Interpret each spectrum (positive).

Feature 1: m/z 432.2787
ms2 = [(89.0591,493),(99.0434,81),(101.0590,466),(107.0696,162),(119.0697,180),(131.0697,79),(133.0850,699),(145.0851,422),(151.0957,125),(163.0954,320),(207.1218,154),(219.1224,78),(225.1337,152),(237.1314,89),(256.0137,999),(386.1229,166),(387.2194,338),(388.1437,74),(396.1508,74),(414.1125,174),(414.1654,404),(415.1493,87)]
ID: Likely formula C18H38O10 ([M+NH4]+, ion C18H42NO10+). This scan alone may not settle the call. tR 2.5 min.
Annotated peaks: m/z 387.2194 C16H35O10+; m/z 237.1314 C10H21O6+; m/z 225.1337 C12H19NO3+•; m/z 207.1218 C9H19O5+; m/z 163.0954 C7H15O4+; m/z 151.0957 C6H15O4+; m/z 145.0851 C7H13O3+; m/z 133.0850 C6H13O3+; m/z 131.0697 C6H11O3+; m/z 119.0697 C5H11O3+; m/z 107.0696 C4H11O3+; m/z 101.0590 C5H9O2+; m/z 99.0434 C5H7O2+; m/z 89.0591 C4H9O2+
Structure candidates for C18H38O10 [M+NH4]+, most likely first: 30% Nonaethylene glycol, OCCOCCOCCOCCOCCOCCOCCOCCOCCO; 70% none of these

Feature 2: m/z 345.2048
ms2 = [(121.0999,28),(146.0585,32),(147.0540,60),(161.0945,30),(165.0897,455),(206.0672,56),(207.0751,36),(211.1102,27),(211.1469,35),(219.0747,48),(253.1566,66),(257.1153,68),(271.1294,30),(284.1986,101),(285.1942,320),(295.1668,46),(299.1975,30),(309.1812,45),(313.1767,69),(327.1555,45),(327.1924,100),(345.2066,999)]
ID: Neutral losses: H2O to 327.1924, CH4O to 313.1767. Fragments with one fitting formula: 161.0945 C11H13O+, 121.0999 C9H13+. tR 7.8 min.

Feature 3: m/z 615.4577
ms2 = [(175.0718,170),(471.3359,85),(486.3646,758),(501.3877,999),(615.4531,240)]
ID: Candidate ion formulas, none certain: C36H64NaO6+ 0.16. tR 13.4 min.

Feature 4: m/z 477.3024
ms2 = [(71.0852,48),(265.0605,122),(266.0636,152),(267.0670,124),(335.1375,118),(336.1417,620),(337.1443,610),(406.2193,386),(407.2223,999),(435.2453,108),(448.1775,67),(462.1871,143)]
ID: Best ion formula, uncertain: C28H44O4P+. The selected precursor is its M+2 isotope peak. tR 11.3 min.

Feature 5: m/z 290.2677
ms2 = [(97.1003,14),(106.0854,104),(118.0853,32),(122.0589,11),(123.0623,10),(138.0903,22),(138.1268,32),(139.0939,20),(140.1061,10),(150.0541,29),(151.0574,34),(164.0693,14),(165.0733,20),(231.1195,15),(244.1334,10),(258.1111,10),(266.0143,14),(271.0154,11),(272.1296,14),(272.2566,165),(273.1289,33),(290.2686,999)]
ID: Best ion formula, uncertain: C16H36NO3+. tR 6.0 min.
Annotated peaks: m/z 290.2686 C16H36NO3+ (precursor); m/z 272.2566 C16H34NO2+; m/z 140.1061 C8H14NO+; m/z 138.1268 C9H16N+; m/z 118.0853 C5H12NO2+; m/z 106.0854 C4H12NO2+; m/z 97.1003 C7H13+

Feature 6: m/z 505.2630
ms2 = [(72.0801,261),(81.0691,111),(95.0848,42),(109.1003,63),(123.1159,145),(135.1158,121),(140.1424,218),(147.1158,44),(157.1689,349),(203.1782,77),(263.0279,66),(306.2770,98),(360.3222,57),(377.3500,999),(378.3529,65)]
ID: Fragments with one fitting formula: 157.1689 C9H21N2+, 140.1424 C9H18N+, 135.1158 C10H15+, 123.1159 C9H15+, 109.1003 C8H13+, 81.0691 C6H9+, 72.0801 C4H10N+. tR 6.2 min.

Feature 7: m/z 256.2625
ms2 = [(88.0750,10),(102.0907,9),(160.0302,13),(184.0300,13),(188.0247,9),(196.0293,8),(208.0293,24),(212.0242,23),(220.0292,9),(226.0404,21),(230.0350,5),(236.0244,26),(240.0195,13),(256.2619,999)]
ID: Best ion formula, uncertain: C16H34NO+. This ion alone may not settle the call. tR 7.4 min.

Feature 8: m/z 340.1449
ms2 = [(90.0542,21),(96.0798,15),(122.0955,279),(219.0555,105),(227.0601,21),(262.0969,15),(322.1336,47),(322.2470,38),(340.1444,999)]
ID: Neutral losses: H2O to 322.1336. Candidate ion formulas, none certain: C20H23NO2P+ 0.66; C21H23ClNO+ 0.31. Top candidate: [M+H]+ of C20H22NO2P. Under C20H23NO2P+: fragments: 262.0969 C14H17NO2P+, 219.0555 C12H12O2P+. tR 6.7 min.

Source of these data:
Source given for the study: environmental samples
MS platform: LTQ Orbitrap Elite
Material: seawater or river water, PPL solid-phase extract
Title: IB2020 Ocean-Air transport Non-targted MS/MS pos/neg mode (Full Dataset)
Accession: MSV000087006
